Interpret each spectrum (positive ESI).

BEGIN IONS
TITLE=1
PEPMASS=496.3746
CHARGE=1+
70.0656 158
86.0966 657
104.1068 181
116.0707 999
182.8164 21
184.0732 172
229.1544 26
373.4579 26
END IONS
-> Best ion formula, uncertain: C27H50N3O5+. Eluted at 6.8 min.
Peak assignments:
  70.0656 C4H8N+
  86.0966 C5H12N+
  104.1068 C5H14NO+
  116.0707 C5H10NO2+
  184.0732 C9H12O4+•

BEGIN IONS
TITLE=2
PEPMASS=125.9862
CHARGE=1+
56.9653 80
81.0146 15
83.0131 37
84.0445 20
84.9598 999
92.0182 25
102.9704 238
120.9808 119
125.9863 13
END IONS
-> Probably not a sample metabolite as such: calcium adduct ion, CaC3H4NO2+. Eluted at 6.8 min.

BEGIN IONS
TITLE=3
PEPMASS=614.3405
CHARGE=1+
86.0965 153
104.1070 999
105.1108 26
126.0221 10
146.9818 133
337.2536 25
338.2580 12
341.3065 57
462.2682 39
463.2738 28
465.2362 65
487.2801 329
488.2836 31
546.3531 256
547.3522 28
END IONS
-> Fragments with one fitting formula: 104.1070 C5H14NO+, 86.0965 C5H12N+. Formula: undetermined. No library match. Eluted at 6.9 min.

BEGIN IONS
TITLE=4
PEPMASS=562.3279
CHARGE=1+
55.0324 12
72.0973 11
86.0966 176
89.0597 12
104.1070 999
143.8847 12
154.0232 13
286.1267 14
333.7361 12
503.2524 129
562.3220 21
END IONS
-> Tentatively the lipid LPC 18:0 (C26H54NO7P, [M+K]+). Eluted at 6.9 min.
Peak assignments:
  86.0966 C5H12N+
  104.1070 C5H14NO+
  503.2524 C23H45KO7P+ (loss of C3H9N)
  562.3220 precursor

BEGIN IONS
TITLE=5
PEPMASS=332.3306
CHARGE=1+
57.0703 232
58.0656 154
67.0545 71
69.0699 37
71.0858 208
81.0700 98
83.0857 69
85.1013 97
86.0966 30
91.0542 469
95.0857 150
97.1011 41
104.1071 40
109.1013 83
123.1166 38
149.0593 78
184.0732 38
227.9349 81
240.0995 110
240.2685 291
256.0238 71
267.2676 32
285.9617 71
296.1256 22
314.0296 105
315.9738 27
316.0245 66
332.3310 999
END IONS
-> [M]+ of C23H42N; probably Benzyl-dimethyl-tetradecylammonium, CCCCCCCCCCCCCC[N+](C)(C)Cc1ccccc1 or a near isomer. Class: Benzene and substituted derivatives. Eluted at 6.9 min.
Peak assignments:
  57.0703 C4H9+
  58.0656 C3H8N+
  67.0545 C5H7+
  69.0699 C5H9+
  71.0858 C5H11+
  81.0700 C6H9+
  83.0857 C6H11+
  85.1013 C6H13+
  86.0966 C5H12N+
  91.0542 C7H7+
  95.0857 C7H11+
  97.1011 C7H13+
  109.1013 C8H13+
  123.1166 C9H15+
  240.2685 C16H34N+ (loss of C7H8)
  332.3310 precursor
Chance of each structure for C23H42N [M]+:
  Benzyl-dimethyl-tetradecylammonium, CCCCCCCCCCCCCC[N+](C)(C)Cc1ccccc1 84%
  something else 16%

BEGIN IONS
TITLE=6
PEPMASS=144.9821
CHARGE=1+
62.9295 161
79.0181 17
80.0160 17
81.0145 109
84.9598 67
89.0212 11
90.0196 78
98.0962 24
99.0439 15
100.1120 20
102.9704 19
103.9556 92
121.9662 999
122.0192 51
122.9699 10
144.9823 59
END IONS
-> Likely inorganic or metal-containing ion. Eluted at 6.9 min.

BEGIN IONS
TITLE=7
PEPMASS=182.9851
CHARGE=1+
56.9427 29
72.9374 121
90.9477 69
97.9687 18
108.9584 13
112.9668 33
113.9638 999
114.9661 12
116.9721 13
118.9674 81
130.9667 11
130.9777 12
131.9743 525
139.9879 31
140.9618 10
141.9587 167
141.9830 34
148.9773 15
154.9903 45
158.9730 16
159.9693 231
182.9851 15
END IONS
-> Likely inorganic or metal-containing ion. Eluted at 6.9 min.

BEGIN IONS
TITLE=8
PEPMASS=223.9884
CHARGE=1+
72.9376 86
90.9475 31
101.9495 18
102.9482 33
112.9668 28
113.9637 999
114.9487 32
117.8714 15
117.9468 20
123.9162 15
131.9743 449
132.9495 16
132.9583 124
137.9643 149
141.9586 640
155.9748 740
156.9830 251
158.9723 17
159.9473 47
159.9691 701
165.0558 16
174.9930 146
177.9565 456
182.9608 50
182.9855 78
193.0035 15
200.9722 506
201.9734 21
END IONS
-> Likely inorganic or metal-containing ion. Eluted at 6.9 min.

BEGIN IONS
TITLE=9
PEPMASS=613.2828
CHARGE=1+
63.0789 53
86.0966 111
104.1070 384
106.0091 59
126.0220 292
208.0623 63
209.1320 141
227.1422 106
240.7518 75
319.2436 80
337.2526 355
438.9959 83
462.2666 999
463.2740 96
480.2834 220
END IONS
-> Tentatively 3-Sulfocholyltaurine, CC(CCC(=O)NCCS(=O)(=O)O)C1CCC2C3C(O)CC4CC(OS(=O)(=O)O)CCC4(C)C3CC(O)C12C or a related isomer (C26H45NO10S2, [M+NH4]+). Class: Steroids and steroid derivatives. A better scan would help confirm this. Eluted at 6.9 min.
Peak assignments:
  86.0966 C5H12N+
  104.1070 C5H14NO+
  126.0220 C2H8NO3S+
  227.1422 C16H19O+
  319.2436 C24H31+
  463.2740 C23H43O7S+
Chance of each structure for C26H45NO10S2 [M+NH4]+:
  3-Sulfocholyltaurine, CC(CCC(=O)NCCS(=O)(=O)O)C1CCC2C3C(O)CC4CC(OS(=O)(=O)O)CCC4(C)C3CC(O)C12C 22%
  CC(CCC(=O)NCCS(=O)(=O)O)C1CCC2C3C(OS(=O)(=O)O)CC4CC(O)CCC4(C)C3CC(O)C12C 11%
  something else 67%

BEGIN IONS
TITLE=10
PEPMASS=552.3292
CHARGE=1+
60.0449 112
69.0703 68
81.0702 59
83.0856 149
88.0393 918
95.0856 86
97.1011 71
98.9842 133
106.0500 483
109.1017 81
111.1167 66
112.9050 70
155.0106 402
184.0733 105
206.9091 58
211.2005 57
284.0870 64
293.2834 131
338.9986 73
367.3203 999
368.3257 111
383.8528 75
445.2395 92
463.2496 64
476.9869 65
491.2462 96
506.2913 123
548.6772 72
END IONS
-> Tentatively the lipid LPS 20:1 (C26H50NO9P, [M+H]+). Eluted at 6.9 min.
Peak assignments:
  60.0449 C2H6NO+
  69.0703 C5H9+
  81.0702 C6H9+
  83.0856 C6H11+
  88.0393 C3H6NO2+
  95.0856 C7H11+
  97.1011 C7H13+
  98.9842 H4O4P+
  106.0500 C3H8NO3+
  109.1017 C8H13+
  111.1167 C8H15+
  155.0106 C3H8O5P+
  184.0733 C5H15NO4P+
  293.2834 C20H37O+
  367.3203 C23H43O3+

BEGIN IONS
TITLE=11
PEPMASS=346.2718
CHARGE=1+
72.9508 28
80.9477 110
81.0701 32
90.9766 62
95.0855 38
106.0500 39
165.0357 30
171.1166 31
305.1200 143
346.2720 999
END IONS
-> Composition C20H37NNaO2+; not identified further. This ion alone may not settle the call. Eluted at 6.9 min.

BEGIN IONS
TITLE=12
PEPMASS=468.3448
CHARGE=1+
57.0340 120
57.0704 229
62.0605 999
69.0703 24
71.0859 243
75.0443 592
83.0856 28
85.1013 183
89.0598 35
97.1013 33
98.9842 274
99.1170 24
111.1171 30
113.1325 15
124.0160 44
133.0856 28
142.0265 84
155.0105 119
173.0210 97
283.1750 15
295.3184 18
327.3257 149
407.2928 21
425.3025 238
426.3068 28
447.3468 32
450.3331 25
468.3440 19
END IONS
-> Probably LPE O-18:0, C23H50NO6P, as [M+H]+. Eluted at 7.0 min.
Peak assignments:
  57.0340 C3H5O+
  57.0704 C4H9+
  62.0605 C2H8NO+
  71.0859 C5H11+
  75.0443 C3H7O2+
  85.1013 C6H13+
  98.9842 H4O4P+
  124.0160 C2H7NO3P+
  142.0265 C2H9NO4P+
  155.0105 C3H8O5P+
  173.0210 C3H10O6P+
  327.3257 C21H43O2+
  425.3025 C21H46O6P+ (loss of C2H5N)
  468.3440 precursor

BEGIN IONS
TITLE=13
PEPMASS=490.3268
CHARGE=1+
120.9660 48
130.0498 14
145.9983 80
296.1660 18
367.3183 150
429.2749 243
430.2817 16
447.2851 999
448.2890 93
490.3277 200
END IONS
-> Probably LPE O-18:0, C23H50NO6P, as [M+Na]+. Eluted at 7.0 min.
Peak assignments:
  145.9983 C2H6NNaO3P+
  367.3183 C21H44NaO3+
  429.2749 C21H43NaO5P+ (loss of C2H7NO)
  447.2851 C21H45NaO6P+ (loss of C2H5N)
  490.3277 precursor

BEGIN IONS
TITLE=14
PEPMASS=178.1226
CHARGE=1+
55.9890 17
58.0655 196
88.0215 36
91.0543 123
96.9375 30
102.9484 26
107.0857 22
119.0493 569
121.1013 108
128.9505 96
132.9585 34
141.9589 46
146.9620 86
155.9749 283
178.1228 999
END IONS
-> Likely formula C11H16NO ([M]+, ion C11H16NO+). Eluted at 7.0 min.
Peak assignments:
  58.0655 C3H8N+
  91.0543 C7H7+ (loss of C4H9NO)
  119.0493 C8H7O+ (loss of C3H9N)
  121.1013 C9H13+ (loss of C2H3NO)
  178.1228 precursor
Chance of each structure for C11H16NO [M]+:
  (2-formylphenyl)methyl-trimethylazanium, C[N+](C)(C)Cc1ccccc1C=O 21%
  trimethyl(phenacyl)azanium, C[N+](C)(C)CC(=O)c1ccccc1 14%
  (3-formylphenyl)methyl-trimethylazanium, C[N+](C)(C)Cc1cccc(C=O)c1 12%
  (4-formylphenyl)methyl-trimethylazanium, C[N+](C)(C)Cc1ccc(C=O)cc1 10%
  something else 43%

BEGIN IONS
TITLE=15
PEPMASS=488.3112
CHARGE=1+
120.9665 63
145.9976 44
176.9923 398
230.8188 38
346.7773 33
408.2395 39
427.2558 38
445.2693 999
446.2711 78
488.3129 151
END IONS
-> Probably LPE O-18:1, C23H48NO6P, as [M+Na]+. Eluted at 7.0 min.
Peak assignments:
  145.9976 C2H6NNaO3P+
  176.9923 C3H7NaO5P+
  445.2693 C21H43NaO6P+ (loss of C2H5N)
  488.3129 precursor
